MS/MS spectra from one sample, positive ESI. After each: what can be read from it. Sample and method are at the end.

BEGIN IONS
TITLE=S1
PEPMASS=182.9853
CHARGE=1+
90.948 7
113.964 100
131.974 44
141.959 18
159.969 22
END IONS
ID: Reads as inorganic or metal-containing ion. Confidence 0.80. RT 0.7 min.

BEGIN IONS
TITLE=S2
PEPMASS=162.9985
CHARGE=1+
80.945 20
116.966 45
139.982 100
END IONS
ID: Reads as inorganic or metal-containing ion. Confidence 0.80. RT 0.9 min.

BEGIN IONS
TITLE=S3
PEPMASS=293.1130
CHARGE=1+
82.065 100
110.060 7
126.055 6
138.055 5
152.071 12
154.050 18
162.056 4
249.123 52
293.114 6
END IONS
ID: Ion C14H17N2O5+, likely [M+H]+ of C14H16N2O5; structure open. Confidence 0.74. RT 0.9 min.
Peak assignments: m/z 293.114 C14H17N2O5+ precursor | m/z 249.123 C13H17N2O3+ loss of CO2 | m/z 162.056 C9H8NO2+ loss of C5H9NO3 | m/z 154.050 C7H8NO3+ loss of C7H9NO2 | m/z 152.071 C8H10NO2+ loss of C6H7NO3 | m/z 138.055 C7H8NO2+ loss of C7H9NO3 | m/z 126.055 C6H8NO2+ loss of C8H9NO3 | m/z 110.060 C6H8NO+ loss of C8H9NO4 | m/z 82.065 C5H8N+

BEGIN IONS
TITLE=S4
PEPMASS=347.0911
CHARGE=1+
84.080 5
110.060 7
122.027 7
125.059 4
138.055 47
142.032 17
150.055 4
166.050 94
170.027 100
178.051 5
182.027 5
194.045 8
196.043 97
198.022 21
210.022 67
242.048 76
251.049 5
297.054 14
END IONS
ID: Ion C13H19N2O7S+, likely [M+H]+ of C13H18N2O7S; structure open. Confidence 0.86. RT 1.0 min.
Peak assignments: m/z 297.054 C12H13N2O5S+ loss of CH6O2 | m/z 251.049 C11H11N2O3S+ loss of C2H8O4 | m/z 242.048 C10H12NO4S+ loss of C3H7NO3 | m/z 210.022 C9H8NO3S+ loss of C4H11NO4 | m/z 198.022 C8H8NO3S+ loss of C5H11NO4 | m/z 196.043 C9H10NO2S+ loss of C4H9NO5 | m/z 194.045 C9H8NO4+ loss of C4H11NO3S | m/z 182.027 C8H8NO2S+ loss of C5H11NO5 | m/z 178.051 C9H8NO3+ loss of C4H11NO4S | m/z 170.027 C7H8NO2S+ loss of C6H11NO5 | m/z 166.050 C8H8NO3+ loss of C5H11NO4S | m/z 150.055 C8H8NO2+ loss of C5H11NO5S | m/z 142.032 C6H8NOS+ | m/z 138.055 C7H8NO2+ | m/z 125.059 C7H9O2+ | m/z 122.027 C3H8NO2S+ | m/z 110.060 C6H8NO+ | m/z 84.080 C5H10N+

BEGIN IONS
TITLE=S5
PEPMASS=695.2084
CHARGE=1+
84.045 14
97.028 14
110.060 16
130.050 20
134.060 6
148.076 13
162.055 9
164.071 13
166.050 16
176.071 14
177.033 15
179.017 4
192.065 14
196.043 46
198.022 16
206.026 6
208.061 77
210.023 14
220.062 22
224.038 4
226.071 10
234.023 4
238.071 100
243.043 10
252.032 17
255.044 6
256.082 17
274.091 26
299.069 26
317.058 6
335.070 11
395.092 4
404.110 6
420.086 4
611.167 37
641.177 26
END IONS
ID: Losses from the precursor: 3 H2O to 641.177. Fragments with one fitting formula: 130.050 C5H8NO3+, 110.060 C6H8NO+, 97.028 C5H5O2+, 84.045 C4H6NO+. Formula: undetermined. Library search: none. RT 1.0 min.

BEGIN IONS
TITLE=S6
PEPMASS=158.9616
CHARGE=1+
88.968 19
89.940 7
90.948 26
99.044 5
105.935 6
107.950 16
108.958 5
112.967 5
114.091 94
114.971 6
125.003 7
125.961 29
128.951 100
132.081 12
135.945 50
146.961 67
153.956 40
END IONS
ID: Reads as inorganic or metal-containing ion. Confidence 0.80. RT 1.0 min.

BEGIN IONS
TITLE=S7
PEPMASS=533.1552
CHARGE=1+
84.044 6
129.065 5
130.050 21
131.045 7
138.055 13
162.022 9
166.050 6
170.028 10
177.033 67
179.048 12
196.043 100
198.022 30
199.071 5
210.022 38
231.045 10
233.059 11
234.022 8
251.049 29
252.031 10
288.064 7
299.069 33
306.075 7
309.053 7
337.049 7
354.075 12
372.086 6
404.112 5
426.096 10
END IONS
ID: Ion C20H29N4O11S+, likely [M+H]+ of C20H28N4O11S; structure open. Class: Carboxylic acids and derivatives. Confidence 0.81. RT 1.1 min.
Peak assignments: m/z 426.096 C17H20N3O8S+ loss of C3H9NO3 | m/z 404.112 C15H22N3O8S+ loss of C5H7NO3 | m/z 372.086 C14H18N3O7S+ loss of C6H11NO4 | m/z 354.075 C14H16N3O6S+ loss of C6H13NO5 | m/z 337.049 C14H13N2O6S+ loss of C6H16N2O5 | m/z 309.053 C13H13N2O5S+ | m/z 299.069 C12H15N2O5S+ | m/z 234.022 C11H8NO3S+ | m/z 210.022 C9H8NO3S+ | m/z 199.071 C8H11N2O4+ | m/z 198.022 C8H8NO3S+ | m/z 196.043 C9H10NO2S+ | m/z 170.028 C7H8NO2S+ | m/z 166.050 C8H8NO3+ | m/z 162.022 C5H8NO3S+ | m/z 138.055 C7H8NO2+ | m/z 131.045 C4H7N2O3+ | m/z 130.050 C5H8NO3+ | m/z 129.065 C5H9N2O2+ | m/z 84.044 C4H6NO+

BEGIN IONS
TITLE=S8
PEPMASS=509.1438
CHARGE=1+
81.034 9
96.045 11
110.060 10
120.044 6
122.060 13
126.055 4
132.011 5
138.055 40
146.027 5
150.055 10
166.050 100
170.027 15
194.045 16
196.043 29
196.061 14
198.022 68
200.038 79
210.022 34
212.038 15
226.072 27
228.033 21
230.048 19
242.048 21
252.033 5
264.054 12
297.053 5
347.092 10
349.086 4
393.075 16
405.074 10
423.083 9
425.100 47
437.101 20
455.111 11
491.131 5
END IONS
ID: Losses from the precursor: 3 H2O to 455.111. Fragments with one fitting formula: 138.055 C7H8NO2+, 122.060 C7H8NO+, 110.060 C6H8NO+, 96.045 C5H6NO+, 81.034 C5H5O+. Candidate ion formulas, none certain: C19H29N2O12S+ (score 0.23, explains 100%). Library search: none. RT 1.1 min.

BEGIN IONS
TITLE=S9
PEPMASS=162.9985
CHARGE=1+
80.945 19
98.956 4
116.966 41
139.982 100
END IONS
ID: Reads as inorganic or metal-containing ion. Confidence 0.80. RT 1.2 min.

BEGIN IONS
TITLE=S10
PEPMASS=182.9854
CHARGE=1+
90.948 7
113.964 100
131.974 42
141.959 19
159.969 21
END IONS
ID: Reads as inorganic or metal-containing ion. Confidence 0.80. RT 1.3 min.

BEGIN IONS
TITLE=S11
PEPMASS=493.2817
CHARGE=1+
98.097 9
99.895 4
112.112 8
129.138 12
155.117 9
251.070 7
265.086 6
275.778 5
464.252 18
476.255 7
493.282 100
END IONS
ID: The ion is C28H37N4O4+. Confidence 0.98. RT 1.4 min.
Peak assignments: m/z 493.282 C28H37N4O4+ precursor | m/z 476.255 C28H34N3O4+ loss of NH3 | m/z 265.086 C17H13O3+ | m/z 251.070 C16H11O3+ | m/z 155.117 C8H15N2O+ | m/z 129.138 C7H17N2+ | m/z 112.112 C7H14N+ | m/z 98.097 C6H12N+

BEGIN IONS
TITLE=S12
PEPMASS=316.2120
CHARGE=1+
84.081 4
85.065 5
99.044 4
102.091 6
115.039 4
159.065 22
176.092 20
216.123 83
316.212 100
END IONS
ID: Tentatively COC(=O)CCC(=O)OCCN1C(C)(C)CC(O)CC1(C)C (C16H29NO5, [M+H]+). Confidence 0.66. RT 1.4 min.
Possible structures for C16H29NO5 [M+H]+ (probability): 0.66 COC(=O)CCC(=O)OCCN1C(C)(C)CC(O)CC1(C)C | 0.06 C=C(CC(=O)OC)OOCCN1C(C)(C)CC(O)CC1(C)C | 0.03 COC(=O)CCC(=O)OCCN1C(C)(C)CCC(O)C1(C)C | 0.25 something else
Peak assignments: m/z 316.212 C16H30NO5+ precursor | m/z 216.123 C10H18NO4+ loss of C6H12O | m/z 176.092 C7H14NO4+ loss of C9H16O | m/z 159.065 C7H11O4+ loss of C9H19NO | m/z 115.039 C5H7O3+ | m/z 102.091 C5H12NO+ | m/z 99.044 C5H7O2+ | m/z 85.065 C5H9O+ | m/z 84.081 C5H10N+

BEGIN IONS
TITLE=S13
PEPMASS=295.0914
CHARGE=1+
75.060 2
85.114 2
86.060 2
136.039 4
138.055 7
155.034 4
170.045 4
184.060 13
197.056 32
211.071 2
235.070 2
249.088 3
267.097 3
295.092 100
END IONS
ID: Best ion formula, uncertain: C13H15N2O6+. A better scan would help confirm this. Confidence 0.83. RT 1.5 min.
Peak assignments: m/z 295.092 C13H15N2O6+ precursor | m/z 267.097 C12H15N2O5+ loss of CO | m/z 249.088 C12H13N2O4+ loss of CH2O2 | m/z 211.071 C9H11N2O4+ loss of C4H4O2 | m/z 197.056 C8H9N2O4+ loss of C5H6O2 | m/z 184.060 C8H10NO4+ loss of C5H5NO2 | m/z 170.045 C7H8NO4+ loss of C6H7NO2 | m/z 155.034 C7H7O4+ loss of C6H8N2O2 | m/z 138.055 C7H8NO2+ loss of C6H7NO4 | m/z 136.039 C7H6NO2+ loss of C6H9NO4 | m/z 86.060 C4H8NO+

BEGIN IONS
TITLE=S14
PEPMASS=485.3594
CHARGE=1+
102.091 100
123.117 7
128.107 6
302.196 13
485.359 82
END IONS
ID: [M+H]+ of C26H48N2O6, probably CC1(C)CC(OC(=O)CCC(=O)OC2CC(C)(C)N(CCO)C(C)(C)C2)CC(C)(C)N1CCO. Class: Piperidines. Confidence 0.72. RT 1.5 min.
Possible structures for C26H48N2O6 [M+H]+ (probability): 0.72 CC1(C)CC(OC(=O)CCC(=O)OC2CC(C)(C)N(CCO)C(C)(C)C2)CC(C)(C)N1CCO | 0.04 CCON1C(C)(C)CC(OC(=O)CCC(=O)OC2CC(C)(C)N(OCC)C(C)(C)C2)CC1(C)C | 0.24 something else
Peak assignments: m/z 485.359 C26H49N2O6+ precursor | m/z 302.196 C15H28NO5+ (*OC(=O)CCC(=O)OC1CC(C)(C)N(CCO)C(C)(C)C1) | m/z 128.107 C7H14NO+ | m/z 123.117 C9H15+ | m/z 102.091 C5H12NO+

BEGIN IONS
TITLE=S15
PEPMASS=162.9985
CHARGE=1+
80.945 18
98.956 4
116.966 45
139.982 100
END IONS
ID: Reads as inorganic or metal-containing ion. Confidence 0.80. RT 1.6 min.

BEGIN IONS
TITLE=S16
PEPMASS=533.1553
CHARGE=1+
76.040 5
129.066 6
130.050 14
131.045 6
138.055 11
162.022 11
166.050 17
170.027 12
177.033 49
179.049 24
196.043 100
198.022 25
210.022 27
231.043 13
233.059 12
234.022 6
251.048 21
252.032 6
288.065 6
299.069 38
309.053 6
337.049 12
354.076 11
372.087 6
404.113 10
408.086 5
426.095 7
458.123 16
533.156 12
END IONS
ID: Ion C20H29N4O11S+, likely [M+H]+ of C20H28N4O11S; structure open. Class: Carboxylic acids and derivatives. Confidence 0.81. RT 1.6 min.
Peak assignments: m/z 533.156 C20H29N4O11S+ precursor | m/z 458.123 C18H24N3O9S+ loss of C2H5NO2 | m/z 426.095 C17H20N3O8S+ loss of C3H9NO3 | m/z 408.086 C17H18N3O7S+ loss of C3H11NO4 | m/z 404.113 C15H22N3O8S+ loss of C5H7NO3 | m/z 372.087 C14H18N3O7S+ loss of C6H11NO4 | m/z 354.076 C14H16N3O6S+ loss of C6H13NO5 | m/z 337.049 C14H13N2O6S+ loss of C6H16N2O5 | m/z 309.053 C13H13N2O5S+ | m/z 299.069 C12H15N2O5S+ | m/z 252.032 C11H10NO4S+ | m/z 234.022 C11H8NO3S+ | m/z 210.022 C9H8NO3S+ | m/z 198.022 C8H8NO3S+ | m/z 196.043 C9H10NO2S+ | m/z 170.027 C7H8NO2S+ | m/z 166.050 C8H8NO3+ | m/z 162.022 C5H8NO3S+ | m/z 138.055 C7H8NO2+ | m/z 131.045 C4H7N2O3+ | m/z 130.050 C5H8NO3+ | m/z 129.066 C5H9N2O2+ | m/z 76.040 C2H6NO2+

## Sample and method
Organism: Zea mays
Acquired on: Q-Exactive
Preparation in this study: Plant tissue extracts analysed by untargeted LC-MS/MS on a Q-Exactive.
This injection: time: time point T4; material: root; treatment: uninoculated control
Dataset: Corn Time Laps II
